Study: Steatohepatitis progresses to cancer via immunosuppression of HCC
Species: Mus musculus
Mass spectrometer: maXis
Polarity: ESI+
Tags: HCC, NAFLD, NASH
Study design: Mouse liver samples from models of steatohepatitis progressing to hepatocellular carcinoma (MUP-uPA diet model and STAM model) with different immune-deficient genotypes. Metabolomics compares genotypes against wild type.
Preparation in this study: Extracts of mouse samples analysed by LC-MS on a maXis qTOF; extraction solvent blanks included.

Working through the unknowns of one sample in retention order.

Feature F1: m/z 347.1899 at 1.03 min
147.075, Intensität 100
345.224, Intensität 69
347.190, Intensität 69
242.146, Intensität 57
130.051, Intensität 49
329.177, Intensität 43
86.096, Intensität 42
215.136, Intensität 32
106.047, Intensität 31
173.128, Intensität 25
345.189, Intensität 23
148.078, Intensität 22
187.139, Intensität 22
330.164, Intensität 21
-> Ion formula probably C14H27N4O6+. This scan alone may not settle the call.

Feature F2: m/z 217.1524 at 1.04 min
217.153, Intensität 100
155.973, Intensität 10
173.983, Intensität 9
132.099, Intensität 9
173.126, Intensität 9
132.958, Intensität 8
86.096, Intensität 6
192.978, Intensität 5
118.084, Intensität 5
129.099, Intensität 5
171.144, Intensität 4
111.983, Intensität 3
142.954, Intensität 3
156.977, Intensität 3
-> The ion is C10H21N2O3+. This scan alone may not settle the call.

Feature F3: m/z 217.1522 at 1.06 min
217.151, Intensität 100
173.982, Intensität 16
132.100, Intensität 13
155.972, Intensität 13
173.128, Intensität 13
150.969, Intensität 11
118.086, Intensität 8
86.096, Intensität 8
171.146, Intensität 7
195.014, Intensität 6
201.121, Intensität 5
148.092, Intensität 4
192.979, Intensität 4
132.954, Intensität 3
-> Losses from the precursor: CH2O2 to 171.146.

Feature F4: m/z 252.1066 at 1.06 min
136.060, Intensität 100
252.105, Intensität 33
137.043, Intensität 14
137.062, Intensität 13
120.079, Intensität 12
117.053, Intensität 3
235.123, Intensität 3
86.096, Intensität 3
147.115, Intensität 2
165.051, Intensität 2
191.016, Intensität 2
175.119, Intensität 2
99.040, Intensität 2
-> Ion C10H14N5O3+, likely [M+H]+ of C10H13N5O3; structure open. This scan alone may not settle the call.

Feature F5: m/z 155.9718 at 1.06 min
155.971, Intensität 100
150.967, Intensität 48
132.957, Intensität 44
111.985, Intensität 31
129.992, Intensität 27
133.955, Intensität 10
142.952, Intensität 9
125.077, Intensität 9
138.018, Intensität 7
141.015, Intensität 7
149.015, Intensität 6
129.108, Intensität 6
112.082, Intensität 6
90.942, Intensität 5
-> Likely inorganic or metal-containing ion.

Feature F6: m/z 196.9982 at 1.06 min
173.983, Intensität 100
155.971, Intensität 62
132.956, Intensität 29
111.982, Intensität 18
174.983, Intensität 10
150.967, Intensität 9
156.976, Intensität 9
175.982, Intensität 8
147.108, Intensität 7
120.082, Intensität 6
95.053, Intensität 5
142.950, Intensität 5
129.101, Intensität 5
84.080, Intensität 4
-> Likely inorganic or metal-containing ion.

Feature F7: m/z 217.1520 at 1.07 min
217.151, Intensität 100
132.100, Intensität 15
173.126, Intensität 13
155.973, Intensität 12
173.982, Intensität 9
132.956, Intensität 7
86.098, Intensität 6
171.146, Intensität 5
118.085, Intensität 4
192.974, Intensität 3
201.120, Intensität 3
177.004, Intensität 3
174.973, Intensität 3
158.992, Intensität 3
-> Losses from the precursor: CH2O2 to 171.146. Fragments with one fitting formula: 118.085 C5H12NO2+.

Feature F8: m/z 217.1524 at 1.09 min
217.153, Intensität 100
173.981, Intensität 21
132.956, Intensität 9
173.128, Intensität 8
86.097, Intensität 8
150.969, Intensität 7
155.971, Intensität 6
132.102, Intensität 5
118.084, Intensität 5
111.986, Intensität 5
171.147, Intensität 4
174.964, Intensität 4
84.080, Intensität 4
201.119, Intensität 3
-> Ion formula probably C10H21N2O3+. This scan alone may not settle the call.

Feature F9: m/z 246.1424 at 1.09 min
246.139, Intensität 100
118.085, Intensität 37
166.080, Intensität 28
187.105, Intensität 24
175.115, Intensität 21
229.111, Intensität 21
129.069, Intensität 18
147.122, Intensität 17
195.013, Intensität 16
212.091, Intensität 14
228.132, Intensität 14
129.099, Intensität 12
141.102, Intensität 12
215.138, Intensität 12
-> Losses from the precursor: H2O to 228.132. Fragments with one fitting formula: 118.085 C5H12NO2+.

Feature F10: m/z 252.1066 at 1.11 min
136.060, Intensität 100
252.107, Intensität 34 [C10H14N5O3+ precursor]
137.046, Intensität 10 [C5H5N4O+]
120.079, Intensität 7 [C8H10N+]
117.053, Intensität 3
86.095, Intensität 2
173.126, Intensität 2
-> [M+H]+ of C10H13N5O3; best candidate, uncertain: Deoxyadenosine, Nc1ncnc2c1ncn2C1CC(O)C(CO)O1.
Possible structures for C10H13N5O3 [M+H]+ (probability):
0.55 Deoxyadenosine, Nc1ncnc2c1ncn2C1CC(O)C(CO)O1
0.05 5'-deoxyadenosine, CC1OC(n2cnc3c(N)ncnc32)C(O)C1O
0.40 something else

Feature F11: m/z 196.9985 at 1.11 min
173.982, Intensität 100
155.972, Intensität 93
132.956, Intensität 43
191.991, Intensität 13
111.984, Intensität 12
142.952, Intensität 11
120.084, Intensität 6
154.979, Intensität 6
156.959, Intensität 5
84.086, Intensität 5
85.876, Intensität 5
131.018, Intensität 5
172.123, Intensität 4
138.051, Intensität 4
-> Likely inorganic or metal-containing ion.

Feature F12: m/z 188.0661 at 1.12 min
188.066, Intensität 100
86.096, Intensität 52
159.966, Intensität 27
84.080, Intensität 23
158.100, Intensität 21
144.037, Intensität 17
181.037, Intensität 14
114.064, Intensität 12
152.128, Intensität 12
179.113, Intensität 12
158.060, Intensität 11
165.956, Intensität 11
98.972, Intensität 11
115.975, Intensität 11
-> The ion is C6H10N3O4+. This scan alone may not settle the call. Some main peaks are unassigned, so the spectrum may be mixed.

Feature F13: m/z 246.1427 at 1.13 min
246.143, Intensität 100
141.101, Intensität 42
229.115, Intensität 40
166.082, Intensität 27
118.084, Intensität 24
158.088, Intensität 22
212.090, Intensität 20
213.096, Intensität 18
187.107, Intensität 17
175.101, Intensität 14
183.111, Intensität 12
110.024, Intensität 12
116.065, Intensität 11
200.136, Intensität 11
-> Ion formula probably C10H20N3O4+. This scan alone may not settle the call.

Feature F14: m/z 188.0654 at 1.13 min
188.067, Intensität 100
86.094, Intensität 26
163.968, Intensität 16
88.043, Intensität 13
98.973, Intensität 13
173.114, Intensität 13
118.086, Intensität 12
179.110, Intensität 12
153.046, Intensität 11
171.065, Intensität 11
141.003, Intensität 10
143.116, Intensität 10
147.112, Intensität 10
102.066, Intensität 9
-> The ion is C6H10N3O4+. This scan alone may not settle the call.

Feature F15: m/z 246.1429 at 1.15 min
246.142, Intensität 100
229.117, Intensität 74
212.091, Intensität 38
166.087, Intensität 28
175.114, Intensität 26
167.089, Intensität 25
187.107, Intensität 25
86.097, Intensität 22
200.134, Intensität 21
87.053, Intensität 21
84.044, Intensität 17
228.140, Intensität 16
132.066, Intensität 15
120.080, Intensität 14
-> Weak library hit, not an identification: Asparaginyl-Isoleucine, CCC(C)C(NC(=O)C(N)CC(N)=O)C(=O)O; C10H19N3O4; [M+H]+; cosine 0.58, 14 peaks. Formula candidates: C10H20N3O4+ (score 0.68, explains 49%). If right, neutral C10H19N3O4, [M+H]+. Under C10H20N3O4+: fragment formulas: 229.117 C10H17N2O4+, 187.107 C8H15N2O3+, 166.087 C9H12NO2+, 132.066 C5H10NO3+, 120.080 C8H10N+, 86.097 C5H12N+, 84.044 C4H6NO+. Losses from the precursor: NH3 to 229.117.

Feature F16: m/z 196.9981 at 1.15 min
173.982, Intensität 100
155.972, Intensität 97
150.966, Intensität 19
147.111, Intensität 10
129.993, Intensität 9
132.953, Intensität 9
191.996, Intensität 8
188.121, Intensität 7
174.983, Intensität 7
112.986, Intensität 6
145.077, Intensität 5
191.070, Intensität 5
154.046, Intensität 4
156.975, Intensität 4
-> Likely inorganic or metal-containing ion. This scan alone may not settle the call.

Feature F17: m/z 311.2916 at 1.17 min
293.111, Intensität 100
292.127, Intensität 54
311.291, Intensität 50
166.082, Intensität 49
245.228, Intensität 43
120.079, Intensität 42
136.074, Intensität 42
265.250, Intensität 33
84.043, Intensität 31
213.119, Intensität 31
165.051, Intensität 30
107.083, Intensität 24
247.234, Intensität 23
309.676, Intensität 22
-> Losses from the precursor: C2H6O to 265.250.

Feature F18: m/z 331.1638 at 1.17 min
120.079, Intensität 100 [C8H10N+]
166.085, Intensität 89 [C9H12NO2+]
147.074, Intensität 30
167.084, Intensität 11 [C13H11+]
130.049, Intensität 11 [C5H8NO3+]
148.079, Intensität 9
173.129, Intensität 9 [C8H17N2O2+]
154.046, Intensität 8
121.081, Intensität 8
157.133, Intensität 7 [C8H17N2O+]
313.314, Intensität 7
137.108, Intensität 6 [C8H13N2+]
201.120, Intensität 6
229.120, Intensität 6
-> Ion formula probably C18H23N2O4+.

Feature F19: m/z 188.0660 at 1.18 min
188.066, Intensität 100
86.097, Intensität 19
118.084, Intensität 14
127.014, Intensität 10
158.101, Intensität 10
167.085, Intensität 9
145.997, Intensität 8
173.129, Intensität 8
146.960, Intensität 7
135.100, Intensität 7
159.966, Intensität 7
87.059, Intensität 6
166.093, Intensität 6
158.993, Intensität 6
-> The ion is C6H10N3O4+. This scan alone may not settle the call.

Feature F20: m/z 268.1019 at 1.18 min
152.052, Intensität 100
120.079, Intensität 85 [C8H10N+]
137.044, Intensität 30
117.059, Intensität 17
153.056, Intensität 15
182.076, Intensität 10
156.077, Intensität 10 [C6H10N3O2+]
166.084, Intensität 9
155.082, Intensität 7 [C7H11N2O2+]
237.131, Intensität 7
153.041, Intensität 7 [C5H5N4O2+]
135.030, Intensität 7 [C5H3N4O+]
110.069, Intensität 6
226.072, Intensität 6
-> The ion is C10H14N5O4+. This scan alone may not settle the call.
Possible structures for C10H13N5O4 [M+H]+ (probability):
0.21 2'-Deoxyguanosine, N=c1nc(O)c2ncn(C3CC(O)C(CO)O3)c2[nH]1
0.07 Oxetanocin G, N=c1nc(O)c2ncn(C3OC(CO)C3CO)c2[nH]1
0.72 something else

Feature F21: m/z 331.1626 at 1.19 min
166.085, Intensität 100 [C9H12NO2+]
120.079, Intensität 58 [C8H10N+]
147.076, Intensität 22 [C5H11N2O3+]
171.146, Intensität 8
201.121, Intensität 7
217.080, Intensität 7
173.125, Intensität 6
130.049, Intensität 5 [C5H8NO3+]
314.324, Intensität 4
167.085, Intensität 4 [C13H11+]
189.082, Intensität 4
199.140, Intensität 4
149.079, Intensität 4
209.073, Intensität 4
-> The ion is C18H23N2O4+. This scan alone may not settle the call.

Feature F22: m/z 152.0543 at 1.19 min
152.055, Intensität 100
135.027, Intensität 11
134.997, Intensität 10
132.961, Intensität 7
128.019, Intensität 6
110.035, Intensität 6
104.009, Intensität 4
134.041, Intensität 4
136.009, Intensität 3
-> Ion formula probably C4H10NO5+. This scan alone may not settle the call.

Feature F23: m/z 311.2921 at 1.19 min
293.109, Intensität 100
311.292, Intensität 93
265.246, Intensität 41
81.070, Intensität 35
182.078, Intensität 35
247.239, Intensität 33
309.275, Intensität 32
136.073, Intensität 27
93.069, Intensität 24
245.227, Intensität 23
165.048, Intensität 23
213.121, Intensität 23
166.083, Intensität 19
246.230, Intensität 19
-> The ion is C20H39O2+. This scan alone may not settle the call. Some main peaks are unassigned, so the spectrum may be mixed.

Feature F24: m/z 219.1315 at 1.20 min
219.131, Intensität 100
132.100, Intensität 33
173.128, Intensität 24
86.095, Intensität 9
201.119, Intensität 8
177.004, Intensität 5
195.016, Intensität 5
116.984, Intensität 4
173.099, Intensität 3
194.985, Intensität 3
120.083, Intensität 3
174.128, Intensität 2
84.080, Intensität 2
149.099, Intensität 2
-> Formula candidates: C9H19N2O4+ (score 0.53, explains 41%). If right, neutral C9H18N2O4, [M+H]+. Under C9H19N2O4+: fragment formulas: 173.128 C8H17N2O2+, 132.100 C6H14NO2+, 86.095 C5H12N+, 84.080 C5H10N+.

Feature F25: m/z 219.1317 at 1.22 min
219.132, Intensität 100 [C9H19N2O4+ precursor]
132.100, Intensität 34 [C6H14NO2+]
173.127, Intensität 13 [C8H17N2O2+]
86.095, Intensität 10 [C5H12N+]
201.121, Intensität 6 [C9H17N2O3+]
120.080, Intensität 3 [C8H10N+]
148.092, Intensität 3
202.119, Intensität 3
135.030, Intensität 2
137.078, Intensität 2
98.973, Intensität 2
177.002, Intensität 2
158.996, Intensität 2
195.018, Intensität 2
-> Ion formula probably C9H19N2O4+.
Possible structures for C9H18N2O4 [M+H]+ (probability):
0.22 Serylleucine, CC(C)CC(NC(=O)C(N)CO)C(=O)O
0.06 Ser-Ile, CCC(C)C(NC(=O)C(N)CO)C(=O)O
0.72 something else

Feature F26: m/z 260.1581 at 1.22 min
260.159, Intensität 100 [C11H22N3O4+ precursor]
242.149, Intensität 81 [C11H20N3O3+]
243.132, Intensität 54 [C11H19N2O4+]
86.094, Intensität 42
197.127, Intensität 40 [C10H17N2O2+]
143.081, Intensität 20 [C6H11N2O2+]
129.101, Intensität 19 [C6H13N2O+]
147.107, Intensität 16
132.101, Intensität 15 [C6H14NO2+]
98.975, Intensität 15
130.085, Intensität 14 [C6H12NO2+]
85.048, Intensität 13
245.146, Intensität 13
83.061, Intensität 11 [C4H7N2+]
-> Ion formula probably C11H22N3O4+. This scan alone may not settle the call.

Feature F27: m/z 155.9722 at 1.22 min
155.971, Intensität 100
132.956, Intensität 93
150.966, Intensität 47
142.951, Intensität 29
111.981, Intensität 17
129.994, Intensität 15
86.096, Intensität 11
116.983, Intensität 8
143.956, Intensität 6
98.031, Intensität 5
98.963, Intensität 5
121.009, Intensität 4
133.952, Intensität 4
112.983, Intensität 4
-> Likely inorganic or metal-containing ion.

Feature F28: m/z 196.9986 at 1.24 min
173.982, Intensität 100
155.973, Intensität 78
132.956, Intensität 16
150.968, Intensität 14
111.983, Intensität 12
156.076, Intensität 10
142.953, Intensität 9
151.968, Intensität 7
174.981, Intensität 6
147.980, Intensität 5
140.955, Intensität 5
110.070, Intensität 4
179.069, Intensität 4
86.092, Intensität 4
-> Likely inorganic or metal-containing ion.

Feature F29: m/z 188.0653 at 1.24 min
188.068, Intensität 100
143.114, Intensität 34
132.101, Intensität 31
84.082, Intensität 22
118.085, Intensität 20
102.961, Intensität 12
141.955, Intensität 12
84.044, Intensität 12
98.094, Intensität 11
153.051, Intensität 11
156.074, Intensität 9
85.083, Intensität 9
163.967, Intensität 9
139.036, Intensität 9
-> Ion formula probably C6H10N3O4+. This scan alone may not settle the call.
